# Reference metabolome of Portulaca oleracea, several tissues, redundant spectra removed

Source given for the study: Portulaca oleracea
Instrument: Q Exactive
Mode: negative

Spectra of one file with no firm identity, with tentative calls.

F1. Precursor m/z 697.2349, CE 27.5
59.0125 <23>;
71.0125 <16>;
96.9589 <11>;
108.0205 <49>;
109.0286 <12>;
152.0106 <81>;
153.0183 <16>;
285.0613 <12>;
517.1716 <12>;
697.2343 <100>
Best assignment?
Mass differences fit C6H12O6 to 517.1716. Small ions: 108.0205 C4H2N3O-.

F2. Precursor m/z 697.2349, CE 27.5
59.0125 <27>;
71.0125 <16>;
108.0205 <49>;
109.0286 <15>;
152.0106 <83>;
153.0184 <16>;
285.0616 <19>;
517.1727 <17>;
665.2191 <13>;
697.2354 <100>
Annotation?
Mass differences fit C6H12O6 to 517.1727. Small ions: 108.0205 C4H2N3O-.

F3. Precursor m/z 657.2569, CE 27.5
122.0601 <7>;
136.0758 <11> C6H8N4-•;
150.0676 <9> C7H8N3O-;
214.1232 <11> C14H16NO-;
241.0979 <8> C14H13N2O2-;
242.1056 <16> C14H14N2O2-•;
257.1293 <85> C15H17N2O2-;
301.1192 <100> C16H17N2O4-;
302.1224 <8>;
495.3691 <15>
Which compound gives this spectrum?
Best ion formula, uncertain: C35H37N4O9-.

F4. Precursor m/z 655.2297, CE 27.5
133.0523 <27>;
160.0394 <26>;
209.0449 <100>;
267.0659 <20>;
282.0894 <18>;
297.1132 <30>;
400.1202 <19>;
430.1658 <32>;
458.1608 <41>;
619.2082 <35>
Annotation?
Mass differences fit 2 H2O to 619.2082. Small ions: 133.0523 C6H5N4-.

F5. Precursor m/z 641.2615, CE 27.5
122.0601 <46> C5H6N4-•;
152.0708 <56> C6H8N4O-•;
213.1027 <41> C13H13N2O-;
285.1244 <83> C16H17N2O3-;
358.1559 <28> C22H20N3O2-;
400.1661 <23> C24H22N3O3-;
565.2452 <97> C33H33N4O5- (loss of C2H4O3);
566.2487 <23>;
609.2350 <100> C34H33N4O7- (loss of CH4O);
610.2384 <27>
Best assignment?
Tentatively Ep-PxB-6, C=CC1=C(C)C(=Cc2[nH]c(C3c4[nH]c(Cc5[nH]c(C=O)c(C)c5CCO)c(C)c4C(=O)C3C(=O)OC)c(CCC(=O)O)c2C)NC1=O or a related isomer (C35H38N4O8, [M-H]-). Class: Tetrapyrroles and derivatives.
Structure candidates for C35H38N4O8 [M-H]-, most likely first: Ep-PxB-6, C=CC1=C(C)C(=Cc2[nH]c(C3c4[nH]c(Cc5[nH]c(C=O)c(C)c5CCO)c(C)c4C(=O)C3C(=O)OC)c(CCC(=O)O)c2C)NC1=O 0.27 | not listed 0.73

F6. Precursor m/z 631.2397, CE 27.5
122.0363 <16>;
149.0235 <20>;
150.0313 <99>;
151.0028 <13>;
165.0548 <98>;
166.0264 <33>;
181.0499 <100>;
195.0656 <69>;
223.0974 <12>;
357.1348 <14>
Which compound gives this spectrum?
Small ions: 166.0264 C6H4N3O3-, 150.0313 C6H4N3O2-, 122.0363 C5H4N3O-.

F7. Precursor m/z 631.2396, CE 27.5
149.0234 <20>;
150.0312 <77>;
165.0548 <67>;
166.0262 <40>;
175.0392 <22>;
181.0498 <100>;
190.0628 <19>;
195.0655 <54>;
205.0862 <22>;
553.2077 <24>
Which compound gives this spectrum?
Small ions: 166.0262 C6H4N3O3-, 150.0312 C6H4N3O2-.

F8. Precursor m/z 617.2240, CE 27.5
149.0236 <25>;
150.0313 <100>;
165.0548 <99>;
195.0656 <60> C10H11O4-;
328.0950 <19> C18H16O6-•;
343.1187 <24> C19H19O6-;
355.1186 <21> C20H19O6-;
391.1398 <41> C20H23O8-;
403.1398 <50> C21H23O8-;
491.1709 <61> C28H27O8-
What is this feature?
C31H37O13-; most likely C31H38O13 as [M-H]-. No structure assigned.
Structure candidates for C31H38O13 [M-H]-, most likely first: COc1cc(C(O)C(CO)Oc2c(OC)cc(C3Oc4c(OC)cc(C(O)C(O)CO)cc4C3CO)cc2OC)ccc1O 0.49 | not listed 0.51

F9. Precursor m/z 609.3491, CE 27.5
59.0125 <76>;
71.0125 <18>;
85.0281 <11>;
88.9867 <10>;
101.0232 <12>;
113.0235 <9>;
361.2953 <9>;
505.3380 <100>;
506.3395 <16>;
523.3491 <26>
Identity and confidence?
Best ion formula, uncertain: C29H53O13-. This spectrum alone may not be enough to confirm it.

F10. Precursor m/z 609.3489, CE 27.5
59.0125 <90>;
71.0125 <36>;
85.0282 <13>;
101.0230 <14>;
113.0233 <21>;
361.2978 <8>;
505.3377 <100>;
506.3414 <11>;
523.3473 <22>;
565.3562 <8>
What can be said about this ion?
Best ion formula, uncertain: C29H53O13-. This spectrum alone may not be enough to confirm it.

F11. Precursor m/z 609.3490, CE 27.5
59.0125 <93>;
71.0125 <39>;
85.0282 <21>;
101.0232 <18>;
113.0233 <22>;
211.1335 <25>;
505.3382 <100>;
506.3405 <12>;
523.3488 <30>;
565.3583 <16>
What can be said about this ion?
Best ion formula, uncertain: C29H53O13-. This spectrum alone may not be enough to confirm it.

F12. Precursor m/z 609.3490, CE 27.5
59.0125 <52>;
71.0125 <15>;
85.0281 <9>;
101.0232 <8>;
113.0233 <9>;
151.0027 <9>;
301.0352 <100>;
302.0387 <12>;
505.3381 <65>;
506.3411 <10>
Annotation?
C29H53O13-; most likely C29H54O13 as [M-H]-. No structure assigned.

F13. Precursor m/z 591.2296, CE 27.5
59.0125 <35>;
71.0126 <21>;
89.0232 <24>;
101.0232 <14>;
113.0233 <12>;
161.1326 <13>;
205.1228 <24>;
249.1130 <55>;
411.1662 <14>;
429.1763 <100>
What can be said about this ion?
Mass differences fit C6H10O5 to 429.1763, C6H12O6 to 411.1662.

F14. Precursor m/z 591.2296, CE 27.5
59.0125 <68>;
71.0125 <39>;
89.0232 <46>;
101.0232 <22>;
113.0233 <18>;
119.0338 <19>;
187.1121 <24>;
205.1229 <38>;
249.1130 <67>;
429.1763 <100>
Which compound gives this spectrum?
Mass differences fit C6H10O5 to 429.1763.

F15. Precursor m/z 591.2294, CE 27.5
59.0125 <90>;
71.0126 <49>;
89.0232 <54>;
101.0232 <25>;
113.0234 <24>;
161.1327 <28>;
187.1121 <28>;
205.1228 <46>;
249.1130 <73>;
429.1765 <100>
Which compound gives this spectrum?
Mass differences fit C6H10O5 to 429.1765.

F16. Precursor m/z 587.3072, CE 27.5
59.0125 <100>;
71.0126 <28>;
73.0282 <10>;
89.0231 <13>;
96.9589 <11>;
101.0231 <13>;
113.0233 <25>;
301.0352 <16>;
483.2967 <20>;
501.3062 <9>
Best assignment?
Best ion formula, uncertain: C29H47O12-. This spectrum alone may not be enough to confirm it.

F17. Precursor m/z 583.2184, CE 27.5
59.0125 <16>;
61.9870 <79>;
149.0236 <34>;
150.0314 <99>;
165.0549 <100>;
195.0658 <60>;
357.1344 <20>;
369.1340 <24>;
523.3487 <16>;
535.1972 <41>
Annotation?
Small ions: 150.0314 C6H4N3O2-.

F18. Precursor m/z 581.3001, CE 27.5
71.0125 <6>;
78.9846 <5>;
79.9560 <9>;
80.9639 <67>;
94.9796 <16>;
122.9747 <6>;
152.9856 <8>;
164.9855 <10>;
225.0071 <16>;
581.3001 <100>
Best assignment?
Best ion formula, uncertain: C27H49O11S-. This spectrum alone may not be enough to confirm it.

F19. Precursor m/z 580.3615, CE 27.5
59.0125 <20>;
78.9577 <24>;
152.9949 <4>;
168.0420 <4>;
224.0685 <8>;
242.0789 <2>;
281.2483 <100> C18H33O2-;
282.2517 <10>;
506.3249 <63> C25H49NO7P- (loss of C3H6O2);
507.3281 <10>
Which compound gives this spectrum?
A weak lead: LPC 18:1, C26H52NO7P, [M+CH3COO]-.

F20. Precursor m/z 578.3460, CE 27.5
59.0125 <19>;
78.9578 <6>;
80.9640 <1>;
152.9945 <1>;
168.0423 <1>;
242.0796 <3>;
279.2328 <100> C18H31O2-;
280.2361 <10>;
504.3097 <27> C25H47NO7P- (loss of C3H6O2);
505.3139 <4>
What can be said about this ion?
A weak lead: LPC 18:2, C26H50NO7P, [M+CH3COO]-.

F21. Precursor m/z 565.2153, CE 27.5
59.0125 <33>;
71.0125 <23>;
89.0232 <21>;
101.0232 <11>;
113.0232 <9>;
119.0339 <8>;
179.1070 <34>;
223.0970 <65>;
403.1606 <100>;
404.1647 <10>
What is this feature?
Candidate ion formulas, none certain: C25H33N4O11-, score 0.10.

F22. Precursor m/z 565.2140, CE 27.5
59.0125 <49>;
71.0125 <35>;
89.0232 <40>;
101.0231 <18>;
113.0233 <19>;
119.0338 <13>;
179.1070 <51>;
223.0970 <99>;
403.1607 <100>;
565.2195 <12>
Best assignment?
Mass differences fit C6H10O5 to 403.1607.

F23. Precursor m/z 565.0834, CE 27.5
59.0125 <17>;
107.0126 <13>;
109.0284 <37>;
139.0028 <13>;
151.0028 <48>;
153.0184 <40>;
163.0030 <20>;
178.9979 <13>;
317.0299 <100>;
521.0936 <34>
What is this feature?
C24H21O16-; most likely C24H22O16 as [M-H]-. No structure assigned.

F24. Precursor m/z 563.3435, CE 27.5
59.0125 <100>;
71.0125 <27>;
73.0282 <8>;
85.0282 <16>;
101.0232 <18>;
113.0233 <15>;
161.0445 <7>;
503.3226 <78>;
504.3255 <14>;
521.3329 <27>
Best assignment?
Mass differences fit C2H2O to 521.3329, C2H4O2 to 503.3226.

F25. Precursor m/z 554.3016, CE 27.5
78.9577 <6>;
80.9640 <2>;
152.9948 <1>;
168.0419 <1>;
242.0794 <3>;
279.2328 <100> C18H31O2-;
280.2362 <10>;
504.3096 <31>;
505.3129 <5>
What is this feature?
Probably LPC 18:2, C26H50NO7P, as [M+Cl]-.

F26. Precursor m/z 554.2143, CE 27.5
122.0601 <56>;
152.0708 <100>;
237.1028 <22> C15H13N2O-;
281.0930 <61> C16H13N2O3-;
293.0931 <28> C17H13N2O3-;
446.1718 <41> C25H24N3O5-;
478.1983 <54> C26H28N3O6- (loss of C2H4O3);
490.1620 <15> C26H24N3O7- (loss of C2H8O2);
510.2238 <13> C27H32N3O7- (loss of CO2);
522.1882 <63> C27H28N3O8- (loss of CH4O)
What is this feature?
C28H32N3O9-; most likely C28H33N3O9 as [M-H]-. No structure assigned.

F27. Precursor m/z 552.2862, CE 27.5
59.0125 <4>;
78.9577 <32>;
152.9949 <5>;
168.0423 <5>;
224.0686 <10> C7H15NO5P-;
253.2171 <12> C16H29O2-;
277.2170 <100> C18H29O2-;
278.2206 <10>;
502.2936 <78>;
503.2969 <13>
Which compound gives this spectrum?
A weak lead: LPC 18:3, C26H48NO7P, [M+Cl]-.

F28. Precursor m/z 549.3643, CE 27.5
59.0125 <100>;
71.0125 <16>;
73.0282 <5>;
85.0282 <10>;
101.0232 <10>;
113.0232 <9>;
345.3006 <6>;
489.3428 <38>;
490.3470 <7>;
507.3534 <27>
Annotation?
Best ion formula, uncertain: C28H53O10-. This spectrum alone may not be enough to confirm it.

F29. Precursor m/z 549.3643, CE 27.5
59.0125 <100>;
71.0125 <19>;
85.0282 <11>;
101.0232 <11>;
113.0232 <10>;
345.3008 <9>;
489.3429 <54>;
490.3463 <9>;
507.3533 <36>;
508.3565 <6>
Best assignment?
Best ion formula, uncertain: C28H53O10-. This spectrum alone may not be enough to confirm it.

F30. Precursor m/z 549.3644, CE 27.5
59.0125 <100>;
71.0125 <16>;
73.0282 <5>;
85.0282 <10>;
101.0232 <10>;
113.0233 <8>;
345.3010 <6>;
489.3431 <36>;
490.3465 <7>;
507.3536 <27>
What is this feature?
Mass differences fit C2H2O to 507.3536, C2H4O2 to 489.3431.

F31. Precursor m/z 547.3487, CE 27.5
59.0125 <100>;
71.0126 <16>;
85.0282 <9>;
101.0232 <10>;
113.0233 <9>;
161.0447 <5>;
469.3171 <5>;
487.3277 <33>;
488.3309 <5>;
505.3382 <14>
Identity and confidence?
Mass differences fit C2H2O to 505.3382, C2H4O2 to 487.3277.

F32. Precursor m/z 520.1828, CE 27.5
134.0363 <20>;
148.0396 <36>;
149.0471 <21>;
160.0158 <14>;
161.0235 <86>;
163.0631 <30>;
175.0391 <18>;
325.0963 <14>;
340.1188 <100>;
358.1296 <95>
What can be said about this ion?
Mass differences fit C6H10O5 to 358.1296. Small ions: 149.0471 C6H5N4O-.

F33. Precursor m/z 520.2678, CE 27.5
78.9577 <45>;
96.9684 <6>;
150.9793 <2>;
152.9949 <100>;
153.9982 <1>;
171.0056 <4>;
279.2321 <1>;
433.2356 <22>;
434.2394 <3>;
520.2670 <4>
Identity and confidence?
Best ion formula, uncertain: C24H43NO9P-. This spectrum alone may not be enough to confirm it.

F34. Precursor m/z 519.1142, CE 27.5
199.0394 <11> C12H7O3-;
243.0295 <40> C13H7O5-;
255.0297 <19>;
271.0247 <57>;
285.0402 <13> C15H9O6-;
299.0196 <70>;
300.0267 <27>;
314.0431 <64> C16H10O7-•;
315.0508 <100> C16H11O7-;
519.1144 <75> precursor
Best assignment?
Tentatively isorhamnetin 3-(6''-acetylgalactoside), COc1cc(-c2oc3cc(O)cc(O)c3c(=O)c2OC2OC(COC(C)=O)C(O)C(O)C2O)ccc1O or a related isomer (C24H24O13, [M-H]-). Class: Flavonoids.
Structure candidates for C24H24O13 [M-H]-, most likely first: isorhamnetin 3-(6''-acetylgalactoside), COc1cc(-c2oc3cc(O)cc(O)c3c(=O)c2OC2OC(COC(C)=O)C(O)C(O)C2O)ccc1O 0.20 | not listed 0.80
